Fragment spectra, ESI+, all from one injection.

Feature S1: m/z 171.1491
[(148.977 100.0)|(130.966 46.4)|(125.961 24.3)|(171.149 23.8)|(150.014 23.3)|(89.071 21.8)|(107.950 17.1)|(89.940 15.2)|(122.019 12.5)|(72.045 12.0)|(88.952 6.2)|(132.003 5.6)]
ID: Best ion formula, uncertain: C9H19N2O+. Much of the strong signal is not assigned to this ion. It comes off at 3.8 min.

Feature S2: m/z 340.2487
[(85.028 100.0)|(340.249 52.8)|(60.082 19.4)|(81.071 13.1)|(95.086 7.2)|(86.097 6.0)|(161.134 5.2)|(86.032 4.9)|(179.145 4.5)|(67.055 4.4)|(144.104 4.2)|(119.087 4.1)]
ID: Probably CAR 12:2, C19H33NO4, as [M+H]+. It comes off at 3.8 min.
Annotated peaks: 60.082 = C3H10N+ | 67.055 = C5H7+ | 81.071 = C6H9+ | 85.028 = C4H5O2+ | 86.097 = C5H12N+ | 95.086 = C7H11+ | 119.087 = C9H11+ | 340.249 = C19H34NO4+ (precursor)

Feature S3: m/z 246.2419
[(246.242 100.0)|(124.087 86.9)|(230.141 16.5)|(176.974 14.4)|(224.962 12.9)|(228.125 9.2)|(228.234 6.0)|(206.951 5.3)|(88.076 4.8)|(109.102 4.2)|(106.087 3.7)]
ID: Best ion formula, uncertain: C14H32NO2+. It comes off at 3.8 min.

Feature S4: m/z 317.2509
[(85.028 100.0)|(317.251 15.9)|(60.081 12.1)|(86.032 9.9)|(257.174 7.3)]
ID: Best ion formula, uncertain: C17H34NO4+. The selected precursor is its M+1 isotope peak. It comes off at 3.8 min.

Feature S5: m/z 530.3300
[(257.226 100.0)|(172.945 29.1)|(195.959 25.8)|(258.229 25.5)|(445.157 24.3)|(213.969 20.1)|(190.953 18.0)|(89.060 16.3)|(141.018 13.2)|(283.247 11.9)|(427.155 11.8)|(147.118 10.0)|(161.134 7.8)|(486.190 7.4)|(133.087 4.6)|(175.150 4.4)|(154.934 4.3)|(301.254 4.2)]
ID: Best ion formula, uncertain: C27H48NO9+. Another ion of the same compound would help confirm this. Much of the strong signal is not assigned to this ion. It comes off at 3.8 min.

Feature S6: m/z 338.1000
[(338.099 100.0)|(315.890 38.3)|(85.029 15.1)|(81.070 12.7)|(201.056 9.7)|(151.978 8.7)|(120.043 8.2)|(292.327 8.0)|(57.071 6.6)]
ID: Small ions: 85.029 C4H5O2+, 81.070 C6H9+, 57.071 C4H9+. It comes off at 3.8 min.

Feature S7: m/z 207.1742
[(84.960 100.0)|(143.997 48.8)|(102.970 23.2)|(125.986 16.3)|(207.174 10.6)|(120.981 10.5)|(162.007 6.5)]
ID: Best ion formula, uncertain: C14H23O+. This scan alone may not settle the call. Much of the strong signal is not assigned to this ion. It comes off at 3.8 min.

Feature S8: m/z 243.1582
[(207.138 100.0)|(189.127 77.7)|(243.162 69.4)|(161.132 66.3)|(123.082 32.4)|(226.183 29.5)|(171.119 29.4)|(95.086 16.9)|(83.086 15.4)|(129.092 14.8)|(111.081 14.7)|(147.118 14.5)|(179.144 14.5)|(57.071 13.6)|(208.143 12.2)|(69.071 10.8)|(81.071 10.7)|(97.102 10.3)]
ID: Mass differences fit 2 H2O to 207.138, 3 H2O to 189.127. Small ions: 129.092 C7H13O2+, 111.081 C7H11O+, 95.086 C7H11+, 83.086 C6H11+, 81.071 C6H9+, 69.071 C5H9+, 57.071 C4H9+. Tentative formulas, best first: C13H23O4+ (score 0.44, explains 63%). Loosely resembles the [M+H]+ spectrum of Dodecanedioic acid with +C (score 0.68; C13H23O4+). It comes off at 3.9 min.

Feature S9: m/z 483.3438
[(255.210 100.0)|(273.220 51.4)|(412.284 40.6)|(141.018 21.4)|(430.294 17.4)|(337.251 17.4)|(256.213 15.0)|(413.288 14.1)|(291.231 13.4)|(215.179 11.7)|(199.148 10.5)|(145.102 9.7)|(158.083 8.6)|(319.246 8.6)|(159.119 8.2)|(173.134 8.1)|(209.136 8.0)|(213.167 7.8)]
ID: Best ion formula, uncertain: C26H47N2O6+. It comes off at 3.9 min.
Annotated peaks: 141.018 = C6H5O4+ | 145.102 = C11H13+ | 199.148 = C15H19+ | 215.179 = C16H23+ | 255.210 = C19H27+ | 273.220 = C19H29O+ | 291.231 = C19H31O2+ | 319.246 = C17H35O5+ | 337.251 = C24H33O+ | 412.284 = C26H38NO3+ (H9NO3 lost) | 430.294 = C26H40NO4+ (2 H2O + NH3 lost)

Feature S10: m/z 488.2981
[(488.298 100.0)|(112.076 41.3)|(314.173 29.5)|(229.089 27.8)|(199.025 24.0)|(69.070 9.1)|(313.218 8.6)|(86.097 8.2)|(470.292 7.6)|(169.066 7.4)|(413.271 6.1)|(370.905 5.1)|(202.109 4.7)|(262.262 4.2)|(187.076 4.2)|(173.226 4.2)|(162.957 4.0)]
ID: [M+Na]+ of C26H43NO6; a weak lead is glycocholic acid, CC(CCC(=O)NCC(=O)O)C1CCC2C3C(O)CC4CC(O)CCC4(C)C3CC(O)C12C or something close to it. Likely class: Steroids and steroid derivatives. This scan alone may not settle the call. It comes off at 3.9 min.
Annotated peaks: 69.070 = C5H9+ | 86.097 = C5H12N+ | 112.076 = C6H10NO+ | 187.076 = C12H11O2+ | 199.025 = C8H7O6+ | 313.218 = C21H29O2+ | 314.173 = C17H25NNaO3+ | 413.271 = C26H37O4+ (H6NNaO2 lost) | 488.298 = C26H43NNaO6+ (precursor)

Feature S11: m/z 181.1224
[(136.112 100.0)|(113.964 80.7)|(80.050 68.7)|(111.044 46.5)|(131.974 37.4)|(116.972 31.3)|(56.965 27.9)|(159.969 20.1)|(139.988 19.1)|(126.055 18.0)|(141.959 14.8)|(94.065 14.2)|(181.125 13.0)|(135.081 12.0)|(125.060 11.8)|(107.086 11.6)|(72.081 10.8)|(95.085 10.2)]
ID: Likely formula C11H16O2 ([M+H]+, ion C11H17O2+). Much of the strong signal is not assigned to this ion. It comes off at 3.9 min.

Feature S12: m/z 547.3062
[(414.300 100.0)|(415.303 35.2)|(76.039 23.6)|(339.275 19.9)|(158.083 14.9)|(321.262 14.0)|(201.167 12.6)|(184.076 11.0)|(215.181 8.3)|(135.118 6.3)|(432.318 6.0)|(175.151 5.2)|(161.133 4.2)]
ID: Best ion formula, uncertain: C26H47N2O8S+. It comes off at 3.9 min.
Possible structures for C26H43NO8S [M+NH4]+ (probability): CC(CCC(=O)NCC(=O)O)C1CCC2C3C(O)CC4CC(OS(=O)(=O)O)CCC4(C)C3CCC12C 25% | glycochenodeoxycholic acid 7-sulfate, CC(CCC(=O)NCC(=O)O)C1CCC2C3C(OS(=O)(=O)O)CC4CC(O)CCC4(C)C3CCC12C 5% | glycodeoxycholic acid 3-sulfate, CC(CCC(=O)NCC(=O)O)C1CCC2C3CCC4CC(OS(=O)(=O)O)CCC4(C)C3CC(O)C12C 5% | none of these 65%
Annotated peaks: 76.039 = C2H6NO2+ | 158.083 = C10H10N2+• | 161.133 = C12H17+ | 175.151 = C10H23S+ | 184.076 = C12H10NO+ | 201.167 = C12H25S+ | 215.181 = C16H23+

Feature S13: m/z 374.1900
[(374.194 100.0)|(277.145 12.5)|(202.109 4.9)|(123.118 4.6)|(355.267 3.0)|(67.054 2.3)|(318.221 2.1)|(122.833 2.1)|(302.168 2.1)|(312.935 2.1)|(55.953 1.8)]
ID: Small ions: 123.118 C9H15+, 67.054 C5H7+. Tentative formulas, best first: C20H28N3O2S+ (score 0.34, explains 59%). It comes off at 3.9 min.

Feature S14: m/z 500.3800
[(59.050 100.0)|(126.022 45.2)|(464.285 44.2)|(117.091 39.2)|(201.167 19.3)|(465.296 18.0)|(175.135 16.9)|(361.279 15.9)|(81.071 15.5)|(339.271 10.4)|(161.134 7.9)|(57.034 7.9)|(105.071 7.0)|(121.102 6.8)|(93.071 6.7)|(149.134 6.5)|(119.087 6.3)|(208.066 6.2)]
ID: [M+NH4]+ of C24H50O9, probably PPG (8), CC(O)COC(C)COC(C)COC(C)COC(C)COC(C)COC(C)COC(C)CO. This scan alone may not settle the call. It comes off at 4.0 min.
Possible structures for C24H50O9 [M+NH4]+ (probability): PPG (8), CC(O)COC(C)COC(C)COC(C)COC(C)COC(C)COC(C)COC(C)CO 75% | none of these 25%
Annotated peaks: 57.034 = C3H5O+ | 59.050 = C3H7O+ | 81.071 = C6H9+ | 93.071 = C7H9+ | 117.091 = C6H13O2+ | 175.135 = C12H17N+•

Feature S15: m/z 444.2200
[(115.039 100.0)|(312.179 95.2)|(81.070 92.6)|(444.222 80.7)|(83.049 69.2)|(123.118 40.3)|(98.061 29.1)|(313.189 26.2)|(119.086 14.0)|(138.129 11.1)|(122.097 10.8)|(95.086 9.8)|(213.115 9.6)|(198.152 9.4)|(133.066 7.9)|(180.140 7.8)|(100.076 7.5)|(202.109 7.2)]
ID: Mass differences fit C5H8O4 to 312.179. Small ions: 122.097 C8H12N+, 119.086 C9H11+, 115.039 C5H7O3+, 100.076 C5H10NO+, 98.061 C5H8NO+, 95.086 C7H11+, 81.070 C6H9+. It comes off at 4.0 min.

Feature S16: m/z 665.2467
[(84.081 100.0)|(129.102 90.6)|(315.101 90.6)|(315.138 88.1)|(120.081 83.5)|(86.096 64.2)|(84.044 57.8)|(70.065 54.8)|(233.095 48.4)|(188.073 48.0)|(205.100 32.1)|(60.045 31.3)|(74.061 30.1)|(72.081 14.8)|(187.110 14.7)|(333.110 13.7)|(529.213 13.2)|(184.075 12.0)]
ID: Small ions: 120.081 C8H10N+, 86.096 C5H12N+, 84.081 C5H10N+, 84.044 C4H6NO+, 74.061 C3H8NO+, 72.081 C4H10N+, 70.065 C4H8N+, 60.045 C2H6NO+. It comes off at 4.0 min.

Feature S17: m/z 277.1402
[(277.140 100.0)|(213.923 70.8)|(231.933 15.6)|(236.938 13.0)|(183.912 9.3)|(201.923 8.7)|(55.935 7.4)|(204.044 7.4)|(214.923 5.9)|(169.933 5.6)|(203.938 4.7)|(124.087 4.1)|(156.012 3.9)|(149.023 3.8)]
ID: Best ion formula, uncertain: C14H22NaO4+. Another ion of the same compound would help confirm this. It comes off at 4.0 min.

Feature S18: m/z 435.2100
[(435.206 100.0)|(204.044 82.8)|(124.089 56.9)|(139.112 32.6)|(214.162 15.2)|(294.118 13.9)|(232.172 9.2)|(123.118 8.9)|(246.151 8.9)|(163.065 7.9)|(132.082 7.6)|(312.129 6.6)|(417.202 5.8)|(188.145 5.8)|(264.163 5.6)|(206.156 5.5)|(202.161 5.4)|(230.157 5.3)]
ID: Small ions: 132.082 C9H10N+. It comes off at 4.0 min.

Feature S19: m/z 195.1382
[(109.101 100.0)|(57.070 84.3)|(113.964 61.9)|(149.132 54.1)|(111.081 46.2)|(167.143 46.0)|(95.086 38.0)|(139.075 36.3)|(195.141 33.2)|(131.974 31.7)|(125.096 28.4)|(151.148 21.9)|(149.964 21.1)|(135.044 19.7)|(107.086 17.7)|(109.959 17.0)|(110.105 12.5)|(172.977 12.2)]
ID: Likely formula C12H18O2 ([M+H]+, ion C12H19O2+). It comes off at 4.1 min.
Annotated peaks: 57.070 = C4H9+ | 95.086 = C7H11+ | 107.086 = C8H11+ (C4H8O2 lost) | 109.101 = C8H13+ (C4H6O2 lost) | 111.081 = C7H11O+ (C5H8O lost) | 125.096 = C8H13O+ (C4H6O lost) | 139.075 = C8H11O2+ (C4H8 lost) | 149.132 = C11H17+ (CH2O2 lost) | 151.148 = C11H19+ (CO2 lost) | 167.143 = C11H19O+ (CO lost)

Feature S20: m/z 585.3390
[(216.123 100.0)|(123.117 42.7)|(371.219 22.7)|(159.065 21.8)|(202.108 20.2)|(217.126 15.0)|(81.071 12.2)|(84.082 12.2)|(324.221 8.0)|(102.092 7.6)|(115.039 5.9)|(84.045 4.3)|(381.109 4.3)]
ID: Best ion formula, uncertain: C29H49N2O10+. It comes off at 4.1 min.
Annotated peaks: 81.071 = C6H9+ | 84.045 = C4H6NO+ | 84.082 = C5H10N+ | 102.092 = C5H12NO+ | 115.039 = C5H7O3+ | 123.117 = C9H15+ | 159.065 = C7H11O4+ | 202.108 = C9H16NO4+ | 216.123 = C10H18NO4+ | 371.219 = C18H31N2O6+

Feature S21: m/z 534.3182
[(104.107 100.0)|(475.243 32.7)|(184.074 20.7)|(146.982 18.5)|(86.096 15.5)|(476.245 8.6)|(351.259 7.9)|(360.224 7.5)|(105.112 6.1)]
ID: Tentatively the lipid LPC 16:0;O (C24H50NO8P, [M+Na]+). It comes off at 4.1 min.
Annotated peaks: 86.096 = C5H12N+ | 104.107 = C5H14NO+ | 146.982 = C2H5NaO4P+ | 475.243 = C21H41NaO8P+ (C3H9N lost)

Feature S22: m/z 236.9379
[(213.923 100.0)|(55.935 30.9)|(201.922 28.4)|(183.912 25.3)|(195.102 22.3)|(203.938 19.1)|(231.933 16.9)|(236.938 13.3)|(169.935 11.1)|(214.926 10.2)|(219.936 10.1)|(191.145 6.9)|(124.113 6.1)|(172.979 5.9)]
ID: Reads as inorganic or metal-containing ion. It comes off at 4.1 min.

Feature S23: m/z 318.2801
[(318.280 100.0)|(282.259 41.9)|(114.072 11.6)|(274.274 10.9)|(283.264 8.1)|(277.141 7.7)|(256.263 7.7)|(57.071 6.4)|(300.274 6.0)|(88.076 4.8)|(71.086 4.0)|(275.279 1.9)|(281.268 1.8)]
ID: Best ion formula, uncertain: C21H36NO+. The call may need more than this one scan. It comes off at 4.1 min.

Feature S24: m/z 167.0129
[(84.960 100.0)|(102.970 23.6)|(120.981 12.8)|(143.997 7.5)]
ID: Reads as inorganic or metal-containing ion. It comes off at 4.2 min.

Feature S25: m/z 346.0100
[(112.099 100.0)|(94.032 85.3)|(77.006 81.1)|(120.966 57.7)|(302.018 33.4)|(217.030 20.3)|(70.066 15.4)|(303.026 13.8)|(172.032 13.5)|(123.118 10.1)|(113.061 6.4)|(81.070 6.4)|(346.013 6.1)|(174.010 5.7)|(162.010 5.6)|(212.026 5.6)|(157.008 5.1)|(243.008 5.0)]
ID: Likely iron adduct ion: FeC10H14N2O8+. This scan alone may not settle the call. It comes off at 4.2 min.

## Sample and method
Organism or sample type: Homo sapiens
Mass spectrometer: Q Exactive
Study design: Untargeted metabolomics of human plasma and stool samples to study the effect of sleep and circadian disruption. Runs include plasma and stool samples plus solvent blanks, methanol QC and standard mix runs.
Preparation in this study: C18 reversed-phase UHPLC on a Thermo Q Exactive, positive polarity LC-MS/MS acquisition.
Material: blood plasma
Method: C18 RP-UHPLC, positive mode, Q Exactive
Study: ONR HumanStudy
